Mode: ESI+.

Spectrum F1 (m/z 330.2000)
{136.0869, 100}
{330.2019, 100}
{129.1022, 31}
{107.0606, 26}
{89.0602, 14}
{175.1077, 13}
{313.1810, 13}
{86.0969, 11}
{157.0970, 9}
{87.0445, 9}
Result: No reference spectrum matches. No formula scored well. Fragments with one fitting formula: 136.0869 C7H10N3+, 107.0606 C6H7N2+, 89.0602 C4H9O2+, 87.0445 C4H7O2+, 86.0969 C5H12N+. Retention time: 74 s.

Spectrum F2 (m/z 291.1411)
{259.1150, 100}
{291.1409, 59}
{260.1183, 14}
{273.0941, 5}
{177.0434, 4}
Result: Best ion formula, uncertain: C11H24NaO7+. Retention time: 66 s.
Fragment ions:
  259.1150 C10H20NaO6+ (CH4O lost)
  291.1409 C11H24NaO7+ (precursor)

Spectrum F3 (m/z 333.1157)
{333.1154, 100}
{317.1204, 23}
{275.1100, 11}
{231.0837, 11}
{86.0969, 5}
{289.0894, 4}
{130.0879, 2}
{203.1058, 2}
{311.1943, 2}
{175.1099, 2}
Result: Reads as metal adduct ion. Retention time: 68 s.

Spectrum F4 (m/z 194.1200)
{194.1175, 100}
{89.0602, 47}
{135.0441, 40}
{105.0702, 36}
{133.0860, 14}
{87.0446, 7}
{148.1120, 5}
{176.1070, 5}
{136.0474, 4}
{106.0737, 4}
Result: Likely formula C11H15NO2 ([M+H]+, ion C11H16NO2+). Retention time: 71 s.
Fragment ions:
  87.0446 C4H7O2+ (C7H9N lost)
  105.0702 C8H9+ (C3H7NO2 lost)
  135.0441 C8H7O2+ (C3H9N lost)
  148.1120 C10H14N+ (CH2O2 lost)
  176.1070 C11H14NO+ (H2O lost)
  194.1175 C11H16NO2+ (precursor)

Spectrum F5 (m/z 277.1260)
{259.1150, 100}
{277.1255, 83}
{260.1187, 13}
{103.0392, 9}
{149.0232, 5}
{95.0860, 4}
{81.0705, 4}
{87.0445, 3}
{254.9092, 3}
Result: Likely formula C10H22O7 ([M+Na]+, ion C10H22NaO7+). Retention time: 75 s.
Fragment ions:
  103.0392 C4H7O3+ (C6H15NaO4 lost)
  259.1150 C10H20NaO6+ (H2O lost)
  277.1255 C10H22NaO7+ (precursor)

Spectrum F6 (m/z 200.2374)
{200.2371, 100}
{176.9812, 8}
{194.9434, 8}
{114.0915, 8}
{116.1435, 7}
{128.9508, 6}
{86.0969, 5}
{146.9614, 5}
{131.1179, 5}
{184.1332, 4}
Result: Reads as inorganic or metal-containing ion. Retention time: 75 s.

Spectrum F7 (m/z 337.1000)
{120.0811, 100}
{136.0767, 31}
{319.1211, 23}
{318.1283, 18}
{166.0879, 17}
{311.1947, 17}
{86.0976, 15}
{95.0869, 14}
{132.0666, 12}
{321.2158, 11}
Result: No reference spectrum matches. No formula scored well. Fragments with one fitting formula: 136.0767 C8H10NO+, 120.0811 C8H10N+. Retention time: 70 s.

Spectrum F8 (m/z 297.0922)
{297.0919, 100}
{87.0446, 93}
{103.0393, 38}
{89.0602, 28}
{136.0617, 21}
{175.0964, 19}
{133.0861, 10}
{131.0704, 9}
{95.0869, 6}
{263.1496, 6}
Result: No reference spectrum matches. Tentative formulas, best first: C9H17N2O9+ (score 0.26, explains 65%). Fragments with one fitting formula: 103.0393 C4H7O3+, 89.0602 C4H9O2+, 87.0446 C4H7O2+. Retention time: 68 s.

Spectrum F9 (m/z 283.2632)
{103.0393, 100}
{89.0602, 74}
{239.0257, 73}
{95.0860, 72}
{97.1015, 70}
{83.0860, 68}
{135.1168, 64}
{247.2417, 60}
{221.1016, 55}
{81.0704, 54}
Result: Likely formula C18H34O2 ([M+H]+, ion C18H35O2+). Retention time: 66 s.
Fragment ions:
  81.0704 C6H9+
  83.0860 C6H11+
  95.0860 C7H11+ (C11H24O2 lost)
  97.1015 C7H13+ (C11H22O2 lost)
  135.1168 C10H15+ (C8H20O2 lost)
  247.2417 C18H31+ (2 H2O lost)

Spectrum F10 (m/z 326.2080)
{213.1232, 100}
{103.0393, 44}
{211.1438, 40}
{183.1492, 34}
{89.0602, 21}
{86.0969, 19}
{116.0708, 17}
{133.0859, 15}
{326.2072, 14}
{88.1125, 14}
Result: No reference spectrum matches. No formula scored well. Fragments with one fitting formula: 116.0708 C5H10NO2+, 103.0393 C4H7O3+, 89.0602 C4H9O2+, 88.1125 C5H14N+, 86.0969 C5H12N+. Retention time: 63 s.

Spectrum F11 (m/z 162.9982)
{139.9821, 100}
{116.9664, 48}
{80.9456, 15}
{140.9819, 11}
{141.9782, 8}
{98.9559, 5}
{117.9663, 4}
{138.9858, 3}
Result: Reads as inorganic or metal-containing ion. Retention time: 64 s.

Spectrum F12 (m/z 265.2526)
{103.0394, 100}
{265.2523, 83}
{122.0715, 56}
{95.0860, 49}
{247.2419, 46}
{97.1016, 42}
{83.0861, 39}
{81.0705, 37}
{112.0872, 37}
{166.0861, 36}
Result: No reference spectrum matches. No formula scored well. Precursor loses H2O to 247.2419. Fragments with one fitting formula: 97.1016 C7H13+, 95.0860 C7H11+, 83.0861 C6H11+, 81.0705 C6H9+. Retention time: 67 s.

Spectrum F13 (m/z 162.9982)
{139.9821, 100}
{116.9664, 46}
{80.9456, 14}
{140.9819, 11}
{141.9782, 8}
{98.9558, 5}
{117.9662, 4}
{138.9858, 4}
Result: Reads as inorganic or metal-containing ion. Retention time: 70 s.

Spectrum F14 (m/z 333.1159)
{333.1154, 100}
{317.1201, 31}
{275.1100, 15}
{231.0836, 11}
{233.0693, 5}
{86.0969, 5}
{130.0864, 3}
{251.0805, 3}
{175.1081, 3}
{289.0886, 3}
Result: Reads as metal adduct ion. Retention time: 74 s.

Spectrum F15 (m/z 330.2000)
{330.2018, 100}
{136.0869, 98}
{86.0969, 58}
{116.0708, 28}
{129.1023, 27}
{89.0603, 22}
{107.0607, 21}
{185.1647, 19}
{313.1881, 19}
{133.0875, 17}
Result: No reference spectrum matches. No formula scored well. Fragments with one fitting formula: 136.0869 C7H10N3+, 116.0708 C5H10NO2+, 107.0607 C6H7N2+, 89.0603 C4H9O2+, 86.0969 C5H12N+. Retention time: 62 s.

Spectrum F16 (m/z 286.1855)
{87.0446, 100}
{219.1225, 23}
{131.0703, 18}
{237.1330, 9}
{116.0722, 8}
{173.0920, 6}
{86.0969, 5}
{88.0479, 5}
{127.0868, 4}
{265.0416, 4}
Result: Best ion formula, uncertain: C11H28NO7+. Retention time: 71 s.
Chance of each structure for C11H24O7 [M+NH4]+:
  COC(O)COCCOCCOCCOCCO 0.15
  not listed 0.85
Fragment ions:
  87.0446 C4H7O2+ (C7H21NO5 lost)
  131.0703 C6H11O3+ (C5H17NO4 lost)
  219.1225 C10H19O5+ (CH9NO2 lost)
  237.1330 C10H21O6+ (CH7NO lost)

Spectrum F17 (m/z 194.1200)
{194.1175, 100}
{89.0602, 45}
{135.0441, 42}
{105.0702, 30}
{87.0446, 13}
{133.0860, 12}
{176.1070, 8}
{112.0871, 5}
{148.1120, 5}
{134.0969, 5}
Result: Likely formula C11H15NO2 ([M+H]+, ion C11H16NO2+). Retention time: 65 s.
Fragment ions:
  87.0446 C4H7O2+ (C7H9N lost)
  105.0702 C8H9+ (C3H7NO2 lost)
  134.0969 C9H12N+ (C2H4O2 lost)
  135.0441 C8H7O2+ (C3H9N lost)
  148.1120 C10H14N+ (CH2O2 lost)
  176.1070 C11H14NO+ (H2O lost)
  194.1175 C11H16NO2+ (precursor)

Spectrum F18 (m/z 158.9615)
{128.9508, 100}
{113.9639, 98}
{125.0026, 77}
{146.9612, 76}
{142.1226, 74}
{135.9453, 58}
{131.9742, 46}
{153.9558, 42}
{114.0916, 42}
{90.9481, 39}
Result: Reads as inorganic or metal-containing ion. Retention time: 64 s.

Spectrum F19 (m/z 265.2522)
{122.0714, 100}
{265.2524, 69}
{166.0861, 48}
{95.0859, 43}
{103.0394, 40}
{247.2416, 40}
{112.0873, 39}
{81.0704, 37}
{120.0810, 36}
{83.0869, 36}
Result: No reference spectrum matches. No formula scored well. Precursor loses H2O to 247.2416. Fragments with one fitting formula: 95.0859 C7H11+, 81.0704 C6H9+. Retention time: 61 s.

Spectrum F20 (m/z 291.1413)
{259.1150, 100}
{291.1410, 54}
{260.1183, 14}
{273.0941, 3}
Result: Best ion formula, uncertain: C11H24NaO7+. Retention time: 72 s.
Fragment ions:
  259.1150 C10H20NaO6+ (CH4O lost)
  291.1410 C11H24NaO7+ (precursor)

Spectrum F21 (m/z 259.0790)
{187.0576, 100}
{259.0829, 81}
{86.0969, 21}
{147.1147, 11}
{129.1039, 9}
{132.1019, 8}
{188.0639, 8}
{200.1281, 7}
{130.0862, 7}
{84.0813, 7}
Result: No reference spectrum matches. No formula scored well. Fragments with one fitting formula: 84.0813 C5H10N+. Retention time: 73 s.

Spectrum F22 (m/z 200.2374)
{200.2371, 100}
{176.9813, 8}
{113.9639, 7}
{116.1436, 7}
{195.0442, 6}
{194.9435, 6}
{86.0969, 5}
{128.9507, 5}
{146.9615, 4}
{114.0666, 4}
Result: Best ion formula, uncertain: C13H30N+. Retention time: 69 s.

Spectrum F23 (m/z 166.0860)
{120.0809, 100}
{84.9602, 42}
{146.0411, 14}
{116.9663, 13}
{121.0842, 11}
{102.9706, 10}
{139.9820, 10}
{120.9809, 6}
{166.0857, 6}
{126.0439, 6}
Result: Likely Phenylalanine, NC(Cc1ccccc1)C(=O)O (C9H11NO2, [M+H]+). Retention time: 64 s.
Chance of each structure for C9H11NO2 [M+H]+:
  Phenylalanine, NC(Cc1ccccc1)C(=O)O 0.84
  not listed 0.16
Fragment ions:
  120.0809 C8H10N+ phenylalanine immonium
  166.0857 C9H12NO2+ (precursor)

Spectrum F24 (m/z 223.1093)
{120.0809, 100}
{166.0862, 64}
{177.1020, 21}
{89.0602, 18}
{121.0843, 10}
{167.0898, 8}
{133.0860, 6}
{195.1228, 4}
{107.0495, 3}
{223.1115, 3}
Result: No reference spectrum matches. No formula scored well. Fragments with one fitting formula: 120.0809 C8H10N+, 89.0602 C4H9O2+. Retention time: 67 s.

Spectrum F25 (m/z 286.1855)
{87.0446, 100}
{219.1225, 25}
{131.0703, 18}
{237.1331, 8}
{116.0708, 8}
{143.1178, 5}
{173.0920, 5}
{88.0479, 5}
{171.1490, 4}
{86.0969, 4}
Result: Best ion formula, uncertain: C11H28NO7+. Retention time: 65 s.
Chance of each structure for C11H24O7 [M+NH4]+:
  COC(O)COCCOCCOCCOCCO 0.15
  not listed 0.85
Fragment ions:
  87.0446 C4H7O2+ (C7H21NO5 lost)
  131.0703 C6H11O3+ (C5H17NO4 lost)
  219.1225 C10H19O5+ (CH9NO2 lost)
  237.1331 C10H21O6+ (CH7NO lost)

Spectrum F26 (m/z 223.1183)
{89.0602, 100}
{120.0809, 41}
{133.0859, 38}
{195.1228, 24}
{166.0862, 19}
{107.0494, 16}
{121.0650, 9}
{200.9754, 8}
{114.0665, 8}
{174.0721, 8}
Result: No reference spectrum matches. No formula scored well. Fragments with one fitting formula: 120.0809 C8H10N+, 89.0602 C4H9O2+. Retention time: 71 s.

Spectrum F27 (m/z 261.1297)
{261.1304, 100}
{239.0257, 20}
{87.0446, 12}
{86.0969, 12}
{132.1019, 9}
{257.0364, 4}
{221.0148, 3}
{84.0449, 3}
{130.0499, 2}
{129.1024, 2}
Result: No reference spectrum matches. No formula scored well. Retention time: 66 s.

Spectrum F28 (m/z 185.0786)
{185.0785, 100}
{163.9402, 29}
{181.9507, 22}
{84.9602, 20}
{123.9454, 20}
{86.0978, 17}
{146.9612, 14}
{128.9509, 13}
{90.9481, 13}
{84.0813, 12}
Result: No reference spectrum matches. No formula scored well. Retention time: 74 s.

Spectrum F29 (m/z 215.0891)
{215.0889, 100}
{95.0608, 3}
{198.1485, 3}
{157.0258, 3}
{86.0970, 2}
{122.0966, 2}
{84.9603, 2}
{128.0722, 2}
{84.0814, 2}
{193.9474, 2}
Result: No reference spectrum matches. No formula scored well. Fragments with one fitting formula: 122.0966 C8H12N+, 95.0608 C5H7N2+, 84.0814 C5H10N+. Retention time: 67 s.

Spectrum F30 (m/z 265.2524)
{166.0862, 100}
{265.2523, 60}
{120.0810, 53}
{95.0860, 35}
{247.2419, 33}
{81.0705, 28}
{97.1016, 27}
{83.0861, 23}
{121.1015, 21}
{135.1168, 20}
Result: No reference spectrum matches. No formula scored well. Precursor loses H2O to 247.2419. Fragments with one fitting formula: 135.1168 C10H15+, 97.1016 C7H13+, 95.0860 C7H11+, 83.0861 C6H11+, 81.0705 C6H9+. Retention time: 72 s.

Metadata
Organism or sample type: Homo sapiens
Mass spectrometer: Q Exactive
Study design: Skin swabs from the left hip of two human corpses were collected at multiple time points during a forensic decomposition study. The design follows days since placement and the transition before and after body rupture.
Preparation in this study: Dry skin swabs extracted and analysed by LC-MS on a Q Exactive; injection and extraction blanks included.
Sample: material: skin swab, left hip (dry swab); time: 12 days since placement; clinical group: post rupture
Data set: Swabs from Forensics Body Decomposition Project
